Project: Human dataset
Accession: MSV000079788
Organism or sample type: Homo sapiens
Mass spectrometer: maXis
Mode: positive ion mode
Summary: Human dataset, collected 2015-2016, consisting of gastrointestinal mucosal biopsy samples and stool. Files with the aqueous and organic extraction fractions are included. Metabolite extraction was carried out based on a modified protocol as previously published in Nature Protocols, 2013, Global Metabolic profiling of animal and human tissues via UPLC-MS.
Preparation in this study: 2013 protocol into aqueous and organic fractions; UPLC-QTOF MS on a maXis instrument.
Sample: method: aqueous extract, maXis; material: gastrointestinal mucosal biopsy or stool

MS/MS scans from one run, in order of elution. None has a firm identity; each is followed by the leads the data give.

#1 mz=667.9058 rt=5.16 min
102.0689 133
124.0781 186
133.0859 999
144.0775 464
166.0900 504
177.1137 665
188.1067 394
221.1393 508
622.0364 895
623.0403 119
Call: Formula: undetermined. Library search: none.

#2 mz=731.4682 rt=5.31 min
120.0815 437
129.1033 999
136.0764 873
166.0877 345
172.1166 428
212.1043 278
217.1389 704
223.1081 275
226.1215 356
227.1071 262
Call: Low-mass fragments fit 172.1166 C6H14N5O+. Formula: undetermined. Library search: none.

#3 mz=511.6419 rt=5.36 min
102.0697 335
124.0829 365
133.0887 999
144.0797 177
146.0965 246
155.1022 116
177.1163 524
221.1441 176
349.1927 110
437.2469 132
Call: Low-mass fragments fit 146.0965 C10H12N+, 144.0797 C10H10N+. Formula: undetermined. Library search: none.

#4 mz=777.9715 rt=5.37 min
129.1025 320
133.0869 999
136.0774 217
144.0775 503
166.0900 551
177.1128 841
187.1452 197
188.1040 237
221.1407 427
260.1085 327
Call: Low-mass fragments fit 129.1025 C6H13N2O+. Formula: undetermined. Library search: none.

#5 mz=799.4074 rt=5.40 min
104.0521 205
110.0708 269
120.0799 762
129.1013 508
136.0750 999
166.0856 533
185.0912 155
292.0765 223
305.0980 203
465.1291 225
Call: Low-mass fragments fit 120.0799 C8H10N+. Possible markers: 120.0799 (phenylalanine immonium). Formula: undetermined. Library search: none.

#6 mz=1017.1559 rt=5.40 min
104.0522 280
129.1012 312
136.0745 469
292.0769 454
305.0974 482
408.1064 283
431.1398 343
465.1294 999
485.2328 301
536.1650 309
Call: Formula: undetermined. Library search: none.

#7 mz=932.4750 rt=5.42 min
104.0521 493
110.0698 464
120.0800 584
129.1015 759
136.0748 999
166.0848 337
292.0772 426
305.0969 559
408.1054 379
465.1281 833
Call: Low-mass fragments fit 120.0800 C8H10N+. Possible markers: 120.0800 (phenylalanine immonium). Formula: undetermined. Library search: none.

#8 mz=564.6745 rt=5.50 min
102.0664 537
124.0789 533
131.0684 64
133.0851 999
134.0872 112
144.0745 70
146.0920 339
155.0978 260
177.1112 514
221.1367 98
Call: Low-mass fragments fit 144.0745 C5H10N3O2+. Formula: undetermined. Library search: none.

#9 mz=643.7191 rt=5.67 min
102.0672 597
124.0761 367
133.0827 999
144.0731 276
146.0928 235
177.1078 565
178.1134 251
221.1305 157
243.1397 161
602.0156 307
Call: Low-mass fragments fit 124.0761 C7H10NO+. Formula: undetermined. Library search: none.

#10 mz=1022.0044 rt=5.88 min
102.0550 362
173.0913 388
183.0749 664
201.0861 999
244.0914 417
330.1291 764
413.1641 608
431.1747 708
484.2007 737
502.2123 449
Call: Low-mass fragments fit 102.0550 C4H8NO2+. Formula: undetermined. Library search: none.

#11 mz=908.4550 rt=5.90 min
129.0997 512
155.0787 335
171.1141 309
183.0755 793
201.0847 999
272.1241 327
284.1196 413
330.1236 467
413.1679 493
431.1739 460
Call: Formula: undetermined. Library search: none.

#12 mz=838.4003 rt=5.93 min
104.0517 506 C4H10NS+
120.0811 333 C8H10N+
129.1000 944
245.0938 999
279.1701 260
316.1649 506
344.1593 776
413.1811 244
414.1902 242
542.2220 390
Call: Ion formula probably C38H60N7O12S+.

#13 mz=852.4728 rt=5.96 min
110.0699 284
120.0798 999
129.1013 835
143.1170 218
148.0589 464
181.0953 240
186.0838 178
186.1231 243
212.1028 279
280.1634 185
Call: Low-mass fragments fit 120.0798 C8H10N+. Possible markers: 120.0798 (phenylalanine immonium). Formula: undetermined. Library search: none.

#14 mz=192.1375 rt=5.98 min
91.0548 331 C7H7+
118.0634 142 C8H8N+ (C4H10O lost)
119.0478 999 C8H7O+ (C4H11N lost)
120.0530 150
121.9525 126
133.9381 97
135.0442 137
150.9323 97
151.0897 112
192.1355 184 C12H18NO+ precursor
Call: Tentatively DEET, CCN(CC)C(=O)c1cccc(C)c1 or a related isomer (C12H17NO, [M+H]+). Class: Benzene and substituted derivatives.
Structure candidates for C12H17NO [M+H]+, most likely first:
- DEET, CCN(CC)C(=O)c1cccc(C)c1 (38%)
- N,N-diethyl-4-methylbenzamide, CCN(CC)C(=O)c1ccc(C)cc1 (3%)
- N,N-diethyl-2-methylbenzamide, CCN(CC)C(=O)c1ccccc1C (3%)
- not listed (56%)

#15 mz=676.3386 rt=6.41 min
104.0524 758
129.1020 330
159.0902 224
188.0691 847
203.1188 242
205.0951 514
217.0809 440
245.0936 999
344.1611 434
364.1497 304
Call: Low-mass fragments fit 159.0902 C10H11N2+. Possible markers: 159.0902 (tryptophan immonium). Formula: undetermined. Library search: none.
